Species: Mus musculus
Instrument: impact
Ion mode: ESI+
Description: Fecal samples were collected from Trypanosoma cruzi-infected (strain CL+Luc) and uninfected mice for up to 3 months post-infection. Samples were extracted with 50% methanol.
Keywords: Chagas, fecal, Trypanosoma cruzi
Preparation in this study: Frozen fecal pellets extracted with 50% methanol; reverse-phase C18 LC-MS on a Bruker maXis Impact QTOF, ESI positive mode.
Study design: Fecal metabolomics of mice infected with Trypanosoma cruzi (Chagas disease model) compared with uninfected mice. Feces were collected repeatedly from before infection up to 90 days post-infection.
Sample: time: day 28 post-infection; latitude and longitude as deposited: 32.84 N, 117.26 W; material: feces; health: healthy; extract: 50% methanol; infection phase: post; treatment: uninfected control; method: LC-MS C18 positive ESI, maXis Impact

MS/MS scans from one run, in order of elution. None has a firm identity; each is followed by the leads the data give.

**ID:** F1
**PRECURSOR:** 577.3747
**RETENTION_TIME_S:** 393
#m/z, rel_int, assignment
97.0701, 15, 
109.0698, 17, 
141.0230, 50, 
159.0334, 11, 
257.1936, 30, 
271.2089, 17, C19H27O+
365.3228, 14, C27H41+
383.3337, 100, C27H43O+
384.3373, 35, 
401.3446, 30, C27H45O2+
//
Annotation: Likely formula C33H52O8 ([M+H]+, ion C33H53O8+).

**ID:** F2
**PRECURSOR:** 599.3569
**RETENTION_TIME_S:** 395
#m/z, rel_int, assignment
199.0258, 33, C8H7O6+
217.0365, 38, C8H9O7+
383.3337, 12, C27H43O+
405.3143, 13, C27H42NaO+
423.3255, 100, C27H44NaO2+
424.3287, 28, 
441.3360, 38, C27H46NaO3+
442.3408, 12, 
465.3379, 10, 
599.3553, 70, C33H52NaO8+ precursor
//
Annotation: Likely formula C33H52O8 ([M+Na]+, ion C33H52NaO8+). This ion alone may not settle the call.

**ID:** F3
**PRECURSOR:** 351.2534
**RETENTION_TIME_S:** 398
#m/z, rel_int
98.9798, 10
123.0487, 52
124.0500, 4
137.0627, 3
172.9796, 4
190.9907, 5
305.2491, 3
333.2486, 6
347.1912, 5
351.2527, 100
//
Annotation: Ion formula probably C19H36NaO4+. This ion alone may not settle the call.

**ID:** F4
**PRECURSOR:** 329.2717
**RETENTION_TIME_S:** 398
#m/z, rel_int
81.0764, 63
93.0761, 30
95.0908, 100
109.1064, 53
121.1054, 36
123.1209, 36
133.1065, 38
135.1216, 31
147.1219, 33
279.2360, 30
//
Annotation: The ion is C19H37O4+. Much of the strong signal is not assigned to this ion.

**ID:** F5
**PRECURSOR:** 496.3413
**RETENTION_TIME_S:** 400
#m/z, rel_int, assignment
86.1019, 5, 
104.1123, 23, 
125.0048, 8, 
184.0773, 100, C12H10NO+
185.0806, 6, 
258.1136, 2, 
313.2772, 5, C19H37O3+
478.3284, 4, 
496.3417, 17, C24H51NO7P+ precursor
//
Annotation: The ion is C24H51NO7P+. This scan alone may not settle the call.

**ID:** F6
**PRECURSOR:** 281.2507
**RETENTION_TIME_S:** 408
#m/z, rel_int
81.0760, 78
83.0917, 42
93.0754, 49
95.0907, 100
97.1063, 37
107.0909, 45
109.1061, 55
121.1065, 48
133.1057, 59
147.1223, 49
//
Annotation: The ion is C18H33O2+. Much of the strong signal is not assigned to this ion.

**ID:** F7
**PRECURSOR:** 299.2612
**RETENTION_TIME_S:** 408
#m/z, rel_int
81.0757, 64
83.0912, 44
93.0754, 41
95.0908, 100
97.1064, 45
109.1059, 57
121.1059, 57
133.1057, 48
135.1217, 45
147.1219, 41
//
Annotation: Ion formula probably C18H35O3+. This scan alone may not settle the call. Much of the strong signal is not assigned to this ion.

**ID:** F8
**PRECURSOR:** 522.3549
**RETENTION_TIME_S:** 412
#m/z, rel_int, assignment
86.1024, 5, 
104.1121, 19, 
125.0025, 4, 
166.0691, 2, 
184.0771, 100, C12H10NO+
185.0791, 7, 
258.1116, 3, 
339.2906, 6, C21H39O3+
504.3491, 4, C26H51NO6P+ (loss of H2O)
522.3561, 21, 
//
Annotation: The ion is C26H53NO7P+. This scan alone may not settle the call.

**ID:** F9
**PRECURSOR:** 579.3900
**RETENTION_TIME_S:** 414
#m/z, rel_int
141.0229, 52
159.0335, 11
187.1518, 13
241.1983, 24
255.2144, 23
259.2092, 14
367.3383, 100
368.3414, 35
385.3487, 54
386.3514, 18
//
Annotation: Ion formula probably C33H55O8+. The call may need more than this one scan.

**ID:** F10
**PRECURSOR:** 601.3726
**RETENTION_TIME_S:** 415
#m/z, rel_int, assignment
163.0048, 7, 
165.0951, 7, 
181.0139, 6, C8H5O5+
199.0255, 70, C8H7O6+
217.0355, 40, C8H9O7+
232.9989, 6, 
425.3412, 100, C27H46NaO2+
426.3448, 32, 
467.3509, 6, C29H48NaO3+
601.3724, 69, C33H54NaO8+ precursor
//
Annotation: Ion formula probably C33H54NaO8+. This ion alone may not settle the call.

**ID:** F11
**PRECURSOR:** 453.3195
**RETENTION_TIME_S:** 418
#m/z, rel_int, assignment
81.0766, 2, 
115.0406, 12, C5H7O3+
137.0631, 3, 
317.2495, 5, C21H33O2+
355.2189, 4, 
361.2764, 5, C23H37O3+ (loss of CH9NaO3)
453.3186, 100, C24H46NaO6+ precursor
//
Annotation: Ion formula probably C24H46NaO6+.

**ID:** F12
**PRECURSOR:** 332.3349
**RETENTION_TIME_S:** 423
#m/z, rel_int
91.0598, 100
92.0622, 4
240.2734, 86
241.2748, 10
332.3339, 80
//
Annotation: The ion is C23H42N+. This scan alone may not settle the call. Much of the strong signal is not assigned to this ion.

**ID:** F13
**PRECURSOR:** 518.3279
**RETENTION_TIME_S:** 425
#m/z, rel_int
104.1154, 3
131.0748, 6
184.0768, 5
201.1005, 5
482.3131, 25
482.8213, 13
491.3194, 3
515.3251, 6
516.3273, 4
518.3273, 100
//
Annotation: Ion formula probably C26H49NO7P+. This scan alone may not settle the call.

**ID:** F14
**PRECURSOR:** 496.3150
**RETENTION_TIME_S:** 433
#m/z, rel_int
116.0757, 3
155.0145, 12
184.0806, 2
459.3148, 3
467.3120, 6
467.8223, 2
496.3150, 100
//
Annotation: Ion formula probably C24H48O8P+. What was isolated is the M+1 isotope of that ion.

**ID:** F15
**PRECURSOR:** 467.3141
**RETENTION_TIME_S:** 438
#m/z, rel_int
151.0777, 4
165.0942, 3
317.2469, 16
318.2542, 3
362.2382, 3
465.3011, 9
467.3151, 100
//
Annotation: Ion formula probably C28H44NaO4+. This scan alone may not settle the call.

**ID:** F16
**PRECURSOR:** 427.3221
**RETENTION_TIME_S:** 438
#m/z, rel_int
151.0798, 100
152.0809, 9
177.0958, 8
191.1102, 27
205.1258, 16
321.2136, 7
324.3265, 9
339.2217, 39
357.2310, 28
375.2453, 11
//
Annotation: Ion formula probably C28H43O3+. Much of the strong signal is not assigned to this ion.

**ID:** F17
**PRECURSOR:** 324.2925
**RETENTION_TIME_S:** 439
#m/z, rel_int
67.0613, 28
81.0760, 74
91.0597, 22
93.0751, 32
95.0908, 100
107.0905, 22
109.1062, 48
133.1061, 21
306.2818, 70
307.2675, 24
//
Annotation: The ion is C20H38NO2+. This scan alone may not settle the call. Much of the strong signal is not assigned to this ion.

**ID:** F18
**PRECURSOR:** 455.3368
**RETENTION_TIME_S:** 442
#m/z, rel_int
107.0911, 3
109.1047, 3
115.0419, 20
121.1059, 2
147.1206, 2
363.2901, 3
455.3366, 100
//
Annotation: The ion is C24H48NaO6+. This scan alone may not settle the call.

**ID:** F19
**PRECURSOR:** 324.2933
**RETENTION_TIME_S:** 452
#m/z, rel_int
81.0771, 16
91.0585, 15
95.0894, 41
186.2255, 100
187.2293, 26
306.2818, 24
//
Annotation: Ion formula probably C20H38NO2+. This scan alone may not settle the call. Much of the strong signal is not assigned to this ion.

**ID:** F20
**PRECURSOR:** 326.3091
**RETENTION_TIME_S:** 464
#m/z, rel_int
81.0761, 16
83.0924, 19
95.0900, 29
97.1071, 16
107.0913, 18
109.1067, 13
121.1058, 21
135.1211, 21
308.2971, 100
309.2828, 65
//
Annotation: Ion formula probably C20H40NO2+.

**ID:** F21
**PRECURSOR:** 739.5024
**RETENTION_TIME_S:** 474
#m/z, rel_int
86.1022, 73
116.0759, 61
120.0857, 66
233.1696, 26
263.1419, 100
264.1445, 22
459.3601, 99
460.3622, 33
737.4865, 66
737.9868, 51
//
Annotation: Ion formula probably C42H67N4O7+. This scan alone may not settle the call.

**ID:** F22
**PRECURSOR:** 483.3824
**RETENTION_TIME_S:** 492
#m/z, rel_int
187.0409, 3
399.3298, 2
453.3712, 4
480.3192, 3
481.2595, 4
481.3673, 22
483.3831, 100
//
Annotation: Ion formula probably C30H52NaO3+. This scan alone may not settle the call.

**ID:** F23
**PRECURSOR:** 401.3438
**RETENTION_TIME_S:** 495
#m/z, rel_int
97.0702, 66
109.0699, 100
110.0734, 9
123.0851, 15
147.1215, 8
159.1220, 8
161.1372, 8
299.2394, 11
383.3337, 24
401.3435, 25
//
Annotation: Likely formula C27H44O2 ([M+H]+, ion C27H45O2+). Much of the strong signal is not assigned to this ion.
